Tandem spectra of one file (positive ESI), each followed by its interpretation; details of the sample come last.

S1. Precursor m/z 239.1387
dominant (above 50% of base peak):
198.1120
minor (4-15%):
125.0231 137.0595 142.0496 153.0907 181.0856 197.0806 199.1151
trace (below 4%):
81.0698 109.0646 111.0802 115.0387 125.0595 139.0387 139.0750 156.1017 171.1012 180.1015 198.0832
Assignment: Best ion formula, uncertain: C12H19N2O3+. (p = 0.87). RT = 6.2 min.
Assigned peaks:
198.1120 = C10H16NO3+
181.0856 = C10H13O3+
153.0907 = C9H13O2+
142.0496 = C6H8NO3+
137.0595 = C8H9O2+
125.0231 = C6H5O3+

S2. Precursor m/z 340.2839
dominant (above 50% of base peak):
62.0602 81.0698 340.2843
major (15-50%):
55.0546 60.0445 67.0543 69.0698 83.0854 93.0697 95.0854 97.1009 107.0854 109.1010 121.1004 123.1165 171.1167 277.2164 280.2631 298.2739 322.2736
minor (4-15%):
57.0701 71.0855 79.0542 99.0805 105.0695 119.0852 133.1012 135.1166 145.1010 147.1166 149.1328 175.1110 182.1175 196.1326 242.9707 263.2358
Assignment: A weak lead: NAE 18:2;O, C20H37NO3, [M+H]+. (p = 0.55). RT = 6.1 min.
Assigned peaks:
340.2843 = precursor
322.2736 = C20H36NO2+
298.2739 = C18H36NO2+
280.2631 = C18H34NO+
277.2164 = C18H29O2+
263.2358 = C18H31O+
196.1326 = C11H18NO2+
182.1175 = C10H16NO2+
175.1110 = C12H15O+
171.1167 = C13H15+
149.1328 = C11H17+
147.1166 = C11H15+
145.1010 = C11H13+
135.1166 = C10H15+
133.1012 = C10H13+
123.1165 = C9H15+
121.1004 = C9H13+
119.0852 = C9H11+
109.1010 = C8H13+
107.0854 = C8H11+
105.0695 = C8H9+
99.0805 = C6H11O+
97.1009 = C7H13+
95.0854 = C7H11+
93.0697 = C7H9+
83.0854 = C6H11+
81.0698 = C6H9+
79.0542 = C6H7+
71.0855 = C5H11+
69.0698 = C5H9+
67.0543 = C5H7+
62.0602 = C2H8NO+
60.0445 = C2H6NO+
57.0701 = C4H9+
55.0546 = C4H7+

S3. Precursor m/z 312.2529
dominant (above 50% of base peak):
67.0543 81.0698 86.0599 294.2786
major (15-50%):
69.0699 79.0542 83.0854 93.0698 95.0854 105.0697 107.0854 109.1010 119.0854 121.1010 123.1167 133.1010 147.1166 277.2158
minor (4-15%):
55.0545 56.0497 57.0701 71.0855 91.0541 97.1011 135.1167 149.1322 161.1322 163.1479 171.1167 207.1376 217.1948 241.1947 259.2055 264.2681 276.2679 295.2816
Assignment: The ion is C18H34NO3+. (p = 0.98). RT = 6.1 min.
Assigned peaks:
277.2158 = C18H29O2+
259.2055 = C18H27O+
241.1947 = C18H25+
217.1948 = C16H25+
171.1167 = C13H15+
163.1479 = C12H19+
161.1322 = C12H17+
149.1322 = C11H17+
147.1166 = C11H15+
135.1167 = C10H15+
133.1010 = C10H13+
123.1167 = C9H15+
121.1010 = C9H13+
119.0854 = C9H11+
109.1010 = C8H13+
107.0854 = C8H11+
105.0697 = C8H9+
97.1011 = C7H13+
95.0854 = C7H11+
93.0698 = C7H9+
91.0541 = C7H7+
83.0854 = C6H11+
81.0698 = C6H9+
79.0542 = C6H7+
71.0855 = C5H11+
69.0699 = C5H9+
67.0543 = C5H7+
57.0701 = C4H9+
55.0545 = C4H7+

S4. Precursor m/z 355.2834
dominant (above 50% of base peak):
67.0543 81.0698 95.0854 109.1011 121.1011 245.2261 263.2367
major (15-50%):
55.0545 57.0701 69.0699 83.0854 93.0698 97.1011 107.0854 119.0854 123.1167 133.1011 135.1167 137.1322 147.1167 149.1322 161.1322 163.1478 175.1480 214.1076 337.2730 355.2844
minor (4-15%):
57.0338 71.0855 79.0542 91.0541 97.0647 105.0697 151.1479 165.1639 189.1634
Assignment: C21H39O4+; most likely C21H38O4 as [M+H]+. No structure assigned. (p = 0.97). RT = 6.2 min.
Assigned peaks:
355.2844 = precursor
337.2730 = C21H37O3+
263.2367 = C18H31O+
245.2261 = C18H29+
189.1634 = C14H21+
175.1480 = C13H19+
165.1639 = C12H21+
163.1478 = C12H19+
161.1322 = C12H17+
151.1479 = C11H19+
149.1322 = C11H17+
147.1167 = C11H15+
137.1322 = C10H17+
135.1167 = C10H15+
133.1011 = C10H13+
123.1167 = C9H15+
121.1011 = C9H13+
119.0854 = C9H11+
109.1011 = C8H13+
107.0854 = C8H11+
105.0697 = C8H9+
97.1011 = C7H13+
97.0647 = C6H9O+
95.0854 = C7H11+
93.0698 = C7H9+
91.0541 = C7H7+
83.0854 = C6H11+
81.0698 = C6H9+
79.0542 = C6H7+
71.0855 = C5H11+
69.0699 = C5H9+
67.0543 = C5H7+
57.0701 = C4H9+
57.0338 = C3H5O+
55.0545 = C4H7+

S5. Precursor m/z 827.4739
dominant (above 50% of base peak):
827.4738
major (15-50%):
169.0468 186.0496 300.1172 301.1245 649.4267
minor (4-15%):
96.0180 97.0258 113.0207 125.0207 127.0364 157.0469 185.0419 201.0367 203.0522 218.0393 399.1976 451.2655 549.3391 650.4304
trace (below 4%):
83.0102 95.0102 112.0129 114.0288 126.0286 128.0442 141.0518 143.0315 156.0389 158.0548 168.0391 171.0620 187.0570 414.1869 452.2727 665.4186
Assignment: C41H72NaO15+; most likely C41H72O15 as [M+Na]+. No structure assigned. Likely class: Prenol lipids. (p = 0.84). RT = 6.2 min.
Chance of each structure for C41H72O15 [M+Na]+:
CCC(C)CC(C)C=C(C)C(OC1OC(CO)C(O)C(O)C1O)C(C)C=C(C)C(O)C(C)C=C(C)C(O)C(C)C=C(C)C(=O)OC(C(O)CO)C(O)C(O)CO, p=4%
CCC(C)CC(C)C=C(C)C(OC1OC(CO)C(O)C(O)C1O)C(C)C=C(C)C(O)C(C)C=C(C)C(O)C(C)C=C(C)C(=O)OC(CO)C(O)C(O)C(O)CO, p=4%
CCC(C)CC(C)C=C(C)C(OC1OC(CO)C(O)C(O)C1O)C(C)C=C(C)C(O)C(C)C=C(C)C(O)C(C)C=C(C)C(=O)OCC(O)C(O)C(O)C(O)CO, p=4%
other, p=88%
Assigned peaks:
827.4738 = precursor
649.4267 = C35H62NaO9+
549.3391 = C29H50NaO8+
451.2655 = C23H40NaO7+
399.1976 = C18H32NaO8+
301.1245 = C12H22NaO7+
203.0522 = C6H12NaO6+
201.0367 = C6H10NaO6+
185.0419 = C6H10NaO5+
171.0620 = C6H12NaO4+
169.0468 = C6H10NaO4+
157.0469 = C5H10NaO4+
141.0518 = C5H10NaO3+
127.0364 = C4H8NaO3+
125.0207 = C4H6NaO3+
113.0207 = C3H6NaO3+
97.0258 = C3H6NaO2+
95.0102 = C3H4NaO2+
83.0102 = C2H4NaO2+

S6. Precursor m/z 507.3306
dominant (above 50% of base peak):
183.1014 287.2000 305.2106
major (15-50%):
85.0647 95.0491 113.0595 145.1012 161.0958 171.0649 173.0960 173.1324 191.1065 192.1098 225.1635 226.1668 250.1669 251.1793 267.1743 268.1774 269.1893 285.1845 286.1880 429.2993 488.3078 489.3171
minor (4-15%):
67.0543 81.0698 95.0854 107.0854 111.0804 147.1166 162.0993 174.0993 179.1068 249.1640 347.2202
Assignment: C29H47O7+; most likely C29H46O7 as [M+H]+. No structure assigned. (p = 0.85). RT = 6.1 min.
Assigned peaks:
429.2993 = C27H41O4+
347.2202 = C21H31O4+
305.2106 = C19H29O3+
287.2000 = C19H27O2+
285.1845 = C19H25O2+
269.1893 = C19H25O+
267.1743 = C19H23O+
251.1793 = C19H23+
249.1640 = C19H21+
225.1635 = C17H21+
191.1065 = C12H15O2+
183.1014 = C10H15O3+
179.1068 = C11H15O2+
173.1324 = C13H17+
173.0960 = C12H13O+
171.0649 = C8H11O4+
161.0958 = C11H13O+
147.1166 = C11H15+
145.1012 = C11H13+
113.0595 = C6H9O2+
111.0804 = C7H11O+
107.0854 = C8H11+
95.0854 = C7H11+
95.0491 = C6H7O+
85.0647 = C5H9O+
81.0698 = C6H9+
67.0543 = C5H7+

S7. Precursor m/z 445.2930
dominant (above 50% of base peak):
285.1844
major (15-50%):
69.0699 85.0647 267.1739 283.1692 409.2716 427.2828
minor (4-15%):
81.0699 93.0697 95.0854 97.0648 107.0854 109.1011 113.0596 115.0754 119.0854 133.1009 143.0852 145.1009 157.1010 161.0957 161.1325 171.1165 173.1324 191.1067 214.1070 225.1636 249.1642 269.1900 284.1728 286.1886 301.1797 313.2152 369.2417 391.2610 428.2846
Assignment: C27H41O5+; most likely C27H40O5 as [M+H]+. No structure assigned. Likely class: Steroids and steroid derivatives. (p = 0.80). RT = 6.2 min.
Assigned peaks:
427.2828 = C27H39O4+
369.2417 = C24H33O3+
313.2152 = C21H29O2+
301.1797 = C19H25O3+
285.1844 = C19H25O2+
283.1692 = C19H23O2+
269.1900 = C19H25O+
267.1739 = C19H23O+
225.1636 = C17H21+
191.1067 = C12H15O2+
173.1324 = C13H17+
171.1165 = C13H15+
161.1325 = C12H17+
161.0957 = C11H13O+
157.1010 = C12H13+
145.1009 = C11H13+
143.0852 = C11H11+
133.1009 = C10H13+
119.0854 = C9H11+
115.0754 = C6H11O2+
113.0596 = C6H9O2+
109.1011 = C8H13+
107.0854 = C8H11+
97.0648 = C6H9O+
95.0854 = C7H11+
93.0697 = C7H9+
85.0647 = C5H9O+
81.0699 = C6H9+
69.0699 = C5H9+

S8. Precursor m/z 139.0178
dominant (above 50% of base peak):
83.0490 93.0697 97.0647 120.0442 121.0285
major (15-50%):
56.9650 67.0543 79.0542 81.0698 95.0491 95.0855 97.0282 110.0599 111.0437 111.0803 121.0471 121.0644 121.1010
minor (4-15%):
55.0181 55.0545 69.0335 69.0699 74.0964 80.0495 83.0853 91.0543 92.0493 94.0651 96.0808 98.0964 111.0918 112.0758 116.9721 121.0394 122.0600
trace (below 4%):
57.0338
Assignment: Likely calcium adduct ion: CaC4H7N2O+. A better scan would help confirm this. (p = 0.77). RT = 6.1 min

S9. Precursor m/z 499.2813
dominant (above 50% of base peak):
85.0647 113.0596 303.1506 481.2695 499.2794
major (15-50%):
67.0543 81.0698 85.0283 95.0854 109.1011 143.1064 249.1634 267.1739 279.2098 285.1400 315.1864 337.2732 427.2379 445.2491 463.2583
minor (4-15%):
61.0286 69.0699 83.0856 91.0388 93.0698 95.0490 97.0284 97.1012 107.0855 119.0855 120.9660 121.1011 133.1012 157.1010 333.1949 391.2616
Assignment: Mass differences fit 3 H2O to 445.2491. By mass alone: 157.1010 C12H13+, 143.1064 C8H15O2+, 133.1012 C10H13+, 121.1011 C9H13+, 119.0855 C9H11+, 113.0596 C6H9O2+, 109.1011 C8H13+, 107.0855 C8H11+, 97.1012 C7H13+, 97.0284 C5H5O2+, 95.0854 C7H11+, 95.0490 C6H7O+, 93.0698 C7H9+, 91.0388 C3H7O3+, 85.0647 C5H9O+, 85.0283 C4H5O2+, 83.0856 C6H11+, 81.0698 C6H9+, 69.0699 C5H9+, 67.0543 C5H7+, 61.0286 C2H5O2+. RT = 6.1 min

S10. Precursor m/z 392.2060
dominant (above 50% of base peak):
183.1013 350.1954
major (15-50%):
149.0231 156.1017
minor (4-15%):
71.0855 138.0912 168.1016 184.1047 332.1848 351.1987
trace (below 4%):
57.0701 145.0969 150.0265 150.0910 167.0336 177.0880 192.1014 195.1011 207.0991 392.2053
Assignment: C21H30NO6+; most likely C21H29NO6 as [M+H]+. No structure assigned. (p = 0.74). RT = 6.3 min.
Assigned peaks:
392.2053 = precursor
350.1954 = C19H28NO5+
332.1848 = C19H26NO4+
183.1013 = C10H15O3+
168.1016 = C9H14NO2+
156.1017 = C8H14NO2+
149.0231 = C8H5O3+
138.0912 = C8H12NO+
71.0855 = C5H11+

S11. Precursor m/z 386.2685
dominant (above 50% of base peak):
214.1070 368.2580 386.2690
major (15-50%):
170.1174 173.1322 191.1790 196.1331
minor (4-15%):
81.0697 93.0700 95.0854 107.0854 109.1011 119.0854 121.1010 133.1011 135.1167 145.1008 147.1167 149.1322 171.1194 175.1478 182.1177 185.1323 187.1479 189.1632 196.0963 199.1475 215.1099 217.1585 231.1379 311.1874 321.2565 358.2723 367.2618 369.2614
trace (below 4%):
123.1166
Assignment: C24H36NO3+; most likely C24H35NO3 as [M+H]+. No structure assigned. (p = 0.90). RT = 6.2 min.
Assigned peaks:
386.2690 = precursor
368.2580 = C24H34NO2+
358.2723 = C23H36NO2+
231.1379 = C15H19O2+
217.1585 = C15H21O+
199.1475 = C15H19+
196.1331 = C11H18NO2+
196.0963 = C10H14NO3+
191.1790 = C14H23+
189.1632 = C14H21+
187.1479 = C14H19+
185.1323 = C14H17+
182.1177 = C10H16NO2+
175.1478 = C13H19+
173.1322 = C13H17+
170.1174 = C9H16NO2+
149.1322 = C11H17+
147.1167 = C11H15+
145.1008 = C11H13+
135.1167 = C10H15+
133.1011 = C10H13+
121.1010 = C9H13+
119.0854 = C9H11+
109.1011 = C8H13+
107.0854 = C8H11+
95.0854 = C7H11+
93.0700 = C7H9+
81.0697 = C6H9+

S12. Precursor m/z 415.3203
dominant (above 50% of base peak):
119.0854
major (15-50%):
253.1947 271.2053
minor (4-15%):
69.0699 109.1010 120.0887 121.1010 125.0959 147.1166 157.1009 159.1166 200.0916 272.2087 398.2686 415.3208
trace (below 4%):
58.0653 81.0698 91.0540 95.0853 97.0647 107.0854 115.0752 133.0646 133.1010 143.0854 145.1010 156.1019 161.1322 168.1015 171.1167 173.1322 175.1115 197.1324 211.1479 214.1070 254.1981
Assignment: [M+H]+ of C27H42O3; probably diosgenin, CC1CCC2(OC1)OC1CC3C4CC=C5CC(O)CCC5(C)C4CCC3(C)C1C2C or a near isomer. (p = 0.74). RT = 6.1 min.
Chance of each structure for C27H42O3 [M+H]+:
diosgenin, CC1CCC2(OC1)OC1CC3C4CC=C5CC(O)CCC5(C)C4CCC3(C)C1C2C, p=22%
CC1CCC2(OC1)OC1CC3C4CC(O)C5CC=CCC5(C)C4CCC3(C)C1C2C, p=7%
Pseudodiosgenin, CC1=C(CCC(C)CO)OC2CC3C4CC=C5CC(O)CCC5(C)C4CCC3(C)C12, p=4%
other, p=67%
Assigned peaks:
415.3208 = precursor
271.2053 = C19H27O+
253.1947 = C19H25+
159.1166 = C12H15+
157.1009 = C12H13+
147.1166 = C11H15+
125.0959 = C8H13O+
121.1010 = C9H13+
119.0854 = C9H11+
109.1010 = C8H13+
69.0699 = C5H9+

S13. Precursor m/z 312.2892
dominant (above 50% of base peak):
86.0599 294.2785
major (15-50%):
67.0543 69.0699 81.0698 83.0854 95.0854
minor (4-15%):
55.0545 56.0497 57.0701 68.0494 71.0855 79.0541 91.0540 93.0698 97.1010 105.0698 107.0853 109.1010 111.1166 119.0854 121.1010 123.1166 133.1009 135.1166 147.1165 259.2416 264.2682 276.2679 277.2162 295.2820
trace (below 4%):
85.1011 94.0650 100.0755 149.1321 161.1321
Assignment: A weak lead: SPB 19:2;O2, C19H37NO2, [M+H]+. (p = 0.88). RT = 6.1 min.
Assigned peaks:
294.2785 = C19H36NO+
276.2679 = C19H34N+
264.2682 = C18H34N+
259.2416 = C19H31+
147.1165 = C11H15+
135.1166 = C10H15+
133.1009 = C10H13+
123.1166 = C9H15+
121.1010 = C9H13+
119.0854 = C9H11+
111.1166 = C8H15+
109.1010 = C8H13+
107.0853 = C8H11+
105.0698 = C8H9+
97.1010 = C7H13+
95.0854 = C7H11+
93.0698 = C7H9+
91.0540 = C7H7+
86.0599 = C4H8NO+
83.0854 = C6H11+
81.0698 = C6H9+
79.0541 = C6H7+
71.0855 = C5H11+
69.0699 = C5H9+
68.0494 = C4H6N+
67.0543 = C5H7+
57.0701 = C4H9+
56.0497 = C3H6N+
55.0545 = C4H7+

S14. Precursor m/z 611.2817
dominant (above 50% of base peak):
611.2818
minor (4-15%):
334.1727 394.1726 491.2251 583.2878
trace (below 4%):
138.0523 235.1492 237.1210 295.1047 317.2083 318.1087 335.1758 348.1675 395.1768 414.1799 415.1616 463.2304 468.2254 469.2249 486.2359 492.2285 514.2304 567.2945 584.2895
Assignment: Best ion formula, uncertain: C33H40N4NaO6+. (p = 0.58). RT = 6.2 min.
Chance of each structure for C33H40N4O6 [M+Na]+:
CC(C)C1NC(=O)C2CCCN2C(=O)C(Cc2ccccc2)NC(=O)C(Cc2ccccc2)OC(=O)C2CCCN2C1=O (in silico), p=13%
other, p=87%
Assigned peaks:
611.2818 = precursor
583.2878 = C32H40N4NaO5+
567.2945 = C32H40N4NaO4+
514.2304 = C28H33N3NaO5+
491.2251 = C25H32N4NaO5+
486.2359 = C27H33N3NaO4+
468.2254 = C27H31N3NaO3+
463.2304 = C24H32N4NaO4+
414.1799 = C25H24N3O3+
394.1726 = C20H25N3NaO4+
348.1675 = C19H23N3NaO2+
334.1727 = C15H25N3NaO4+
317.2083 = C18H30NaO3+
295.1047 = C15H16N2NaO3+
237.1210 = C10H18N2NaO3+
138.0523 = C5H9NNaO2+

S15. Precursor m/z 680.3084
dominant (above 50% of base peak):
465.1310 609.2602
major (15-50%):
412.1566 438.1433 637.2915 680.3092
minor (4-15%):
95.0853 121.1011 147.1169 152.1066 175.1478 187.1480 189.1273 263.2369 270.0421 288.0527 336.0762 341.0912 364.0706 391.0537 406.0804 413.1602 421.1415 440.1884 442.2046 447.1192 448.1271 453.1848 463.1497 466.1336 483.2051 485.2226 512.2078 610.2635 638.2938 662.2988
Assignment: By mass alone: 147.1169 C11H15+, 95.0853 C7H11+. RT = 6.2 min

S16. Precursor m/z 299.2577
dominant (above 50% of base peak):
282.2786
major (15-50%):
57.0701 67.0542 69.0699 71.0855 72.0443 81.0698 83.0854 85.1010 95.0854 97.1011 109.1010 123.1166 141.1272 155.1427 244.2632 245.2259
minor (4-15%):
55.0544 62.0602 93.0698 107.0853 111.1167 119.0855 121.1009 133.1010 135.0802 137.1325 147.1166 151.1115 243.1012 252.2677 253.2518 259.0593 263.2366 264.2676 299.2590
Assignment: C18H35O3+; most likely C18H34O3 as [M+H]+. No structure assigned. (p = 0.73). RT = 6.2 min.
Chance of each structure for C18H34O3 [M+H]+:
FA 18:1+1O, CCCCCCCCC1OC1CCCCCCCC(=O)O, p=8%
other, p=92%
Assigned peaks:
299.2590 = precursor
263.2366 = C18H31O+
253.2518 = C17H33O+
245.2259 = C18H29+
155.1427 = C10H19O+
151.1115 = C10H15O+
147.1166 = C11H15+
141.1272 = C9H17O+
137.1325 = C10H17+
135.0802 = C9H11O+
133.1010 = C10H13+
123.1166 = C9H15+
121.1009 = C9H13+
119.0855 = C9H11+
111.1167 = C8H15+
109.1010 = C8H13+
107.0853 = C8H11+
97.1011 = C7H13+
95.0854 = C7H11+
93.0698 = C7H9+
85.1010 = C6H13+
83.0854 = C6H11+
81.0698 = C6H9+
71.0855 = C5H11+
69.0699 = C5H9+
67.0542 = C5H7+
57.0701 = C4H9+
55.0544 = C4H7+

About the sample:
Organism or sample type: Alternaria
MS platform: Q Exactive
Study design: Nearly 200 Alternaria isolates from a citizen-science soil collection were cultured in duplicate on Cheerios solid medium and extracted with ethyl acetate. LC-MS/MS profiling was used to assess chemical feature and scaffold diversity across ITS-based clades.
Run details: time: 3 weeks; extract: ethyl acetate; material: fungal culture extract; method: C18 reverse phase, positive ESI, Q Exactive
Dataset: Chemical and Genetic Fungal Diversity
